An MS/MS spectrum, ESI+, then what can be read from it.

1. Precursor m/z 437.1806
[95.0493,325] <C6H7O+>
[109.0649,253] <C7H9O+>
[211.1114,230] <C15H15O+>
[215.1069,270] <C14H15O2+>
[239.1070,250] <C16H15O2+>
[241.1232,278] <C16H17O2+>
[253.1239,300]
[285.1490,251] <C18H21O3+>
[295.1326,248] <C19H19O3+>
[299.1286,262] <C18H19O4+>
[313.1440,334] <C19H21O4+>
[327.1236,266] <C19H19O5+>
[359.1489,327] <C20H23O6+ (C2H6O3 lost)>
[387.1379,272]
[401.1968,259]
[405.1556,264] <C21H25O8+ (CH4O lost)>
[419.1643,310]
[437.1822,1000] <precursor>
Call: Ion formula probably C22H29O9+. Estimated probability 0.72. Retention 6.8 min.

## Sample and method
Source given for the study: environmental samples
MS platform: Q Exactive
Material: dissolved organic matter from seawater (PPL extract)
Extract: solid phase extraction (PPL), methanol
Method: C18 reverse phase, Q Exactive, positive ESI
Title: Lab ETNP 2017 and 2018
MassIVE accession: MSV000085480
